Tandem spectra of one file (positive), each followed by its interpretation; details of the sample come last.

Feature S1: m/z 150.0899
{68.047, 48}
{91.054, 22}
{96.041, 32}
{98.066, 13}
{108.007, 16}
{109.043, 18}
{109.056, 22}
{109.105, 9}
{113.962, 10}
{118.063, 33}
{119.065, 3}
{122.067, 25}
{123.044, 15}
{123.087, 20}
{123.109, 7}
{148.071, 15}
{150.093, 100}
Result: Precursor loses CH4O to 118.063. Small ions: 91.054 C7H7+. Observed at 101 s.

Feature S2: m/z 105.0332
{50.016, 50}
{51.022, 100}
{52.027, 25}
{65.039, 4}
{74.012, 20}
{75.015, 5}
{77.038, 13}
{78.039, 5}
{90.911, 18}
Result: Precursor loses CO to 77.038. Fragment formulas: 77.038 C6H5+, 51.022 C4H3+. Ion formula probably C7H5O+. Estimated probability 0.85. Observed at 108 s.
Possible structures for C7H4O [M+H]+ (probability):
bicyclo[4.1.0]hepta-1,3,5-trien-7-one, O=c1c2ccccc12, p=0.15
C#CC=CC#CC=O (in silico), p=0.06
bicyclo[2.2.0]hexa-1(4),2,5-triene-2-carbaldehyde, O=Cc1cc2ccc1=2, p=0.03
something else, p=0.76

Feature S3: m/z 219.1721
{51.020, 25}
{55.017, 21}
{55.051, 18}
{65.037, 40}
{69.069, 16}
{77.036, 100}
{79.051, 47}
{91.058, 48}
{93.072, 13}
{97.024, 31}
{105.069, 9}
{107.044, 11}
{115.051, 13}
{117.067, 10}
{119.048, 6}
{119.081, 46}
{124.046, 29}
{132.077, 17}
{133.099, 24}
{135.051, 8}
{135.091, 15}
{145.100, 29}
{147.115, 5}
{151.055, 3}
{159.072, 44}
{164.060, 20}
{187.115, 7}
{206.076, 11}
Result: Fragments: 145.100 C11H13+, 133.099 C10H13+, 65.037 C5H5+. Ion formula probably C15H23O+. Some main peaks are unassigned, so the spectrum may be mixed. Observed at 108 s.

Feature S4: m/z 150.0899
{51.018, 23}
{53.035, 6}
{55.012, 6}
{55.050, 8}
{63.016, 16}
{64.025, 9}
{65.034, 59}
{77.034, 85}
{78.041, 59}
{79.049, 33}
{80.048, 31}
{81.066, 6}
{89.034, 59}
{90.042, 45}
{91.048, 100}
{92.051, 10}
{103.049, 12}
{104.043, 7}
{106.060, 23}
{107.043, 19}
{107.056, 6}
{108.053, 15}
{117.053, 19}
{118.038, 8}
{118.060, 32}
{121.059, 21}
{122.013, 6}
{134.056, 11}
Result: Ion formula probably C9H12NO+. Some main peaks are unassigned, so the spectrum may be mixed. Observed at 99 s.

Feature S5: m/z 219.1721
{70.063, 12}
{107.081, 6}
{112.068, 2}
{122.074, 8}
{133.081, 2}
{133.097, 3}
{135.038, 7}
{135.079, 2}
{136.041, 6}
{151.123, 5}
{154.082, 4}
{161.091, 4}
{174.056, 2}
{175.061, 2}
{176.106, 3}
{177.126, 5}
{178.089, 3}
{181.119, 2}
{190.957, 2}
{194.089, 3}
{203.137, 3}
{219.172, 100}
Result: Precursor loses C3H6 to 177.126. Composition C15H23O+; not identified further. A better scan would help confirm this. Observed at 108 s.

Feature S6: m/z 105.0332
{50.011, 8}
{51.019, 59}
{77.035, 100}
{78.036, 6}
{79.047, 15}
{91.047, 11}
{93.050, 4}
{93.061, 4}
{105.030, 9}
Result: Ion formula probably C7H5O+. A better scan would help confirm this. Observed at 116 s.

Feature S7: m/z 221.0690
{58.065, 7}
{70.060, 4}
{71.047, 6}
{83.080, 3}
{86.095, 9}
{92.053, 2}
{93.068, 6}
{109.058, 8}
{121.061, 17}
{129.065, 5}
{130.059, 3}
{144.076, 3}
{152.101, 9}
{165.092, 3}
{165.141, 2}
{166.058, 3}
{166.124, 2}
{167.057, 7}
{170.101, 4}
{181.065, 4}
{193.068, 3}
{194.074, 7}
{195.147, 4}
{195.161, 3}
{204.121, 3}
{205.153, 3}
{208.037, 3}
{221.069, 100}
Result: Ion formula probably C14H9N2O+. A better scan would help confirm this. Observed at 93 s.

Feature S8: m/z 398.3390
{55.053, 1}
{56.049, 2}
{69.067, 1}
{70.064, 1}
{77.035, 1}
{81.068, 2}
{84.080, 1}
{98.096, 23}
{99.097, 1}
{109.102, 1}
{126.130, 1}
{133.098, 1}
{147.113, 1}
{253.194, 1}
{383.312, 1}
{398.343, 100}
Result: Tentatively Solanidine, CC1CCC2C(C)C3C(CC4C5CC=C6CC(O)CCC6(C)C5CCC43C)N2C1 or a related isomer (C27H43NO, [M+H]+). Estimated probability 0.65. Observed at 114 s.
Possible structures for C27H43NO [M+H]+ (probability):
Solanidine, CC1CCC2C(C)C3C(CC4C5CC=C6CC(O)CCC6(C)C5CCC43C)N2C1, p=0.47
CC1CCC2C(C)C3(C)C4CCC5C(CC=C6CC(O)CCC65C)C4CC3N2C1, p=0.07
CC1CCC2C(C)C3CCC4C5CC=C6CC(O)CCC6(C)C5CCC34CN2C1, p=0.06
Veralinine, CC1CCC(C(C)C2(C)CCC3C2=CCC2C3CC=C3CC(O)CCC32C)NC1, p=0.05
CC1CCC2C(C)C3CCC4C(CC5C4CC=C4CC(O)CCC45C)C3CN2C1, p=0.04
something else, p=0.31

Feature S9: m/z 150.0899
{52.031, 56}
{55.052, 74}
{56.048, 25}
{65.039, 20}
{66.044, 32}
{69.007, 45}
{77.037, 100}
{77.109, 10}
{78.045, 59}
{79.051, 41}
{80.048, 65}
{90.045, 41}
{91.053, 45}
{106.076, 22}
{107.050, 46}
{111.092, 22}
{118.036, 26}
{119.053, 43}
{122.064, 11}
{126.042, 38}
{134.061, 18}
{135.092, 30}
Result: Ion C9H12NO+, likely [M+H]+ of C9H11NO; structure open. Estimated probability 0.74. Observed at 101 s.

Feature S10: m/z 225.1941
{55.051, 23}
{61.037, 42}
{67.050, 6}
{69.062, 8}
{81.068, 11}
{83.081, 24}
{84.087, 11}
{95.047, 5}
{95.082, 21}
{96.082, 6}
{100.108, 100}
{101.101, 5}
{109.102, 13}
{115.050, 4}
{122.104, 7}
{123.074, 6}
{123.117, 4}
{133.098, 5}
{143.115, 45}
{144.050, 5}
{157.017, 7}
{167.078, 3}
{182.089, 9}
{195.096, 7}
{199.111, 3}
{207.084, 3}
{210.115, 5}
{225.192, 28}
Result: Tentatively Dicyclohexylurea, O=C(NC1CCCCC1)NC1CCCCC1 (C13H24N2O, [M+H]+). Some main peaks are unassigned, so the spectrum may be mixed. Observed at 119 s.

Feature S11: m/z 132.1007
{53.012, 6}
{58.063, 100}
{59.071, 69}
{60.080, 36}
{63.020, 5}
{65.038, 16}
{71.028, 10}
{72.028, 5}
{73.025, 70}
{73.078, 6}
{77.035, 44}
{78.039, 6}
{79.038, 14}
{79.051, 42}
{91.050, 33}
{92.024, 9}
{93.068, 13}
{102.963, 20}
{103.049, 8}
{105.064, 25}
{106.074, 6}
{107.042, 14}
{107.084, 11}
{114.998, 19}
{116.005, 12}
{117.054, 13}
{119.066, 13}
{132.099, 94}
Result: Small ions: 60.080 C3H10N+. Observed at 103 s.

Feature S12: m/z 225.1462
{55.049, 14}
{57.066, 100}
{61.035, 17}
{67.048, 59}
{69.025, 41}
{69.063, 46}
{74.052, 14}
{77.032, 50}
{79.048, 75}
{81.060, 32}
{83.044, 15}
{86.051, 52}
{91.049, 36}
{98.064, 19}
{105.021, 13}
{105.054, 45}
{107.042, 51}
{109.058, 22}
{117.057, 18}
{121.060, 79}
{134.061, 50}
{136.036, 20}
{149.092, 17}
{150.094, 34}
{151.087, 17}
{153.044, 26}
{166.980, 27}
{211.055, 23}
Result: Composition C13H21O3+; not identified further. A better scan would help confirm this. Some main peaks are unassigned, so the spectrum may be mixed. Observed at 121 s.

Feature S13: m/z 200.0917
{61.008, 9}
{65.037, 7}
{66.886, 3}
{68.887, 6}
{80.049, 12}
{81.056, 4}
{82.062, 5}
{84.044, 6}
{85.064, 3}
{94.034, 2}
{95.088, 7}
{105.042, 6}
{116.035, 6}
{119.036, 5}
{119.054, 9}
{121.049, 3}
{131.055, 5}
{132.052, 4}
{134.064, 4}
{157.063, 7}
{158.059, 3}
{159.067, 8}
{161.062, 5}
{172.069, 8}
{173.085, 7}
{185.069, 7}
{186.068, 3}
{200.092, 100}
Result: Ion formula probably C10H10N5+. Observed at 101 s.

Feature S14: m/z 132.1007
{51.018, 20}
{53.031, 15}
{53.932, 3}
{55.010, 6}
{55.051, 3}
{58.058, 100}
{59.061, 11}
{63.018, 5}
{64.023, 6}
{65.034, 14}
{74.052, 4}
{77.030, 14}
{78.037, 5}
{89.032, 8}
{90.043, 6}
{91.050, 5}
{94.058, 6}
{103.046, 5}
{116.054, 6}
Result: Ion formula probably C6H14NO2+. A better scan would help confirm this. Some main peaks are unassigned, so the spectrum may be mixed. Observed at 106 s.

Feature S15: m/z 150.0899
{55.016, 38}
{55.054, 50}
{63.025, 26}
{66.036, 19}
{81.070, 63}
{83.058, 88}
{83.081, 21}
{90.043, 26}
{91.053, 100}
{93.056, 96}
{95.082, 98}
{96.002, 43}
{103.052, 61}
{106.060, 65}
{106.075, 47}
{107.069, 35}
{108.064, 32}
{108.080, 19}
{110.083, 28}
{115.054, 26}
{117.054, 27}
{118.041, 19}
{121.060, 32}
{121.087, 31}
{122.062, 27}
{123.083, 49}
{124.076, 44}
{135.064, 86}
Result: Precursor loses H2O + NH3 to 115.054, C2H2O to 108.080. Small ions: 81.070 C6H9+, 55.054 C4H7+. Observed at 101 s.

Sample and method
Organism: Antarctic bacteria
MS platform: Agilent QTOF
Sample: treatment: untreated control; medium: M1
Dataset: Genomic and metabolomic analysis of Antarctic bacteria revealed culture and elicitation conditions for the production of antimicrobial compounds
Keywords: Metabolome, Antarctic, Bacteria
